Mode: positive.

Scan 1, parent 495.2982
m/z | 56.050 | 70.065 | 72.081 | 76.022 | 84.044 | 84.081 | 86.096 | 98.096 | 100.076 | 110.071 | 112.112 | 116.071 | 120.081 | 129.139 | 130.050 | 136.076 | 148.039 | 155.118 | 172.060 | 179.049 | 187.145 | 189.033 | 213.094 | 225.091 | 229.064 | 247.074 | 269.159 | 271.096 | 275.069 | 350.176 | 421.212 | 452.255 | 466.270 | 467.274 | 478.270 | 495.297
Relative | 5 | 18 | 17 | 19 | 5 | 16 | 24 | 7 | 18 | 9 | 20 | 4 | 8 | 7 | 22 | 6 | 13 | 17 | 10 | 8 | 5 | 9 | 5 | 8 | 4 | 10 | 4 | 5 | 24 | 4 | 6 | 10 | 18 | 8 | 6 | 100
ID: Likely formula C28H38N4O4 ([M+H]+, ion C28H39N4O4+). A better scan would help confirm this. Estimated probability 0.86. Elutes at 2.3 min.
Peak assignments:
  495.297 C28H39N4O4+ (precursor)
  478.270 C28H36N3O4+ (loss of NH3)
  466.270 C27H36N3O4+ (loss of CH3N)
  452.255 C26H34N3O4+ (loss of C2H5N)
  421.212 C25H29N2O4+ (loss of C3H10N2)
  350.176 C22H24NO3+ (loss of C6H15N3O)
  269.159 C12H21N4O3+
  247.074 C17H11O2+
  229.064 C17H9O+
  225.091 C15H13O2+
  187.145 C9H19N2O2+
  179.049 C13H7O+
  172.060 C7H10NO4+
  155.118 C8H15N2O+
  148.039 C8H6NO2+
  136.076 C8H10NO+
  130.050 C5H8NO3+
  129.139 C7H17N2+
  120.081 C8H10N+
  116.071 C5H10NO2+
  112.112 C7H14N+
  110.071 C5H8N3+
  100.076 C5H10NO+
  98.096 C6H12N+
  86.096 C5H12N+
  84.081 C5H10N+
  84.044 C4H6NO+
  72.081 C4H10N+
  70.065 C4H8N+
  56.050 C3H6N+
Candidates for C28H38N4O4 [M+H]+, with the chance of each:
  0.10 O=C1CC2NCCCNCCCCN(CCCN1)C(=O)CCc1ccc(O)c(c1)Oc1ccc2cc1 (in silico)
  0.03 O=C1CC(c2ccc(O)cc2)NCCCNCCCCN(C(=O)C=Cc2ccc(O)cc2)CCCN1
  0.87 not listed

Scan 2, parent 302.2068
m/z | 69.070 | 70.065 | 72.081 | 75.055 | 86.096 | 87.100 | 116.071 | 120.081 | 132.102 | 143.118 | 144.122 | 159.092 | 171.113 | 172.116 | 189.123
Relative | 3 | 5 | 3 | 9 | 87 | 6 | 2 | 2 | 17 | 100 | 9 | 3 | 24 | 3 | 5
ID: Tentatively Gly-Leu-Ile, CCC(C)C(NC(=O)C(CC(C)C)NC(=O)CN)C(=O)O or a related isomer (C14H27N3O4, [M+H]+). Estimated probability 0.50. Elutes at 2.3 min.
Peak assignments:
  189.123 C8H17N2O3+ (loss of C6H11NO)
  171.113 C8H15N2O2+ (loss of C6H13NO2)
  143.118 C7H15N2O+ (loss of C7H13NO3)
  132.102 C6H14NO2+ (loss of C8H14N2O2)
  86.096 C5H12N+
  75.055 C2H7N2O+
  70.065 C4H8N+
Candidates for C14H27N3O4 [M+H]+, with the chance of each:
  0.17 Gly-Ile-Ile, CCC(C)C(NC(=O)C(NC(=O)CN)C(C)CC)C(=O)O
  0.05 Gly-Leu-Ile, CCC(C)C(NC(=O)C(CC(C)C)NC(=O)CN)C(=O)O
  0.04 Gly-Ile-Leu, CCC(C)C(NC(=O)CN)C(=O)NC(CC(C)C)C(=O)O
  0.74 not listed

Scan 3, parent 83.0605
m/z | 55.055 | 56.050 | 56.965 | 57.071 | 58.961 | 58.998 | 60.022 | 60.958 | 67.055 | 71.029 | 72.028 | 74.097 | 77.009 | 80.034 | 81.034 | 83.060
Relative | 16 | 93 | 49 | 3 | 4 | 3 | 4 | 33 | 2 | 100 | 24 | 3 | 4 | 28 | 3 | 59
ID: Neutral losses: HCN to 56.050. Low-mass fragments fit 56.050 C3H6N+, 55.055 C4H7+. Formula: undetermined. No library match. Elutes at 2.3 min.

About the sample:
Sample origin: Mus musculus
MS platform: Q Exactive
Study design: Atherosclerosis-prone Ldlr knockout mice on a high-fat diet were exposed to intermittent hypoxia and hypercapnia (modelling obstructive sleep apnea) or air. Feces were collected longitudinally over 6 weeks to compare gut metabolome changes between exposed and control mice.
Method: RPLC positive mode Q Exactive
Genotype: Ldlr knockout
Medium: high-fat diet
Treatment: intermittent hypoxia and hypercapnia
Health: obstructive sleep apnea model
Time: age 14 weeks
Material: feces
Project: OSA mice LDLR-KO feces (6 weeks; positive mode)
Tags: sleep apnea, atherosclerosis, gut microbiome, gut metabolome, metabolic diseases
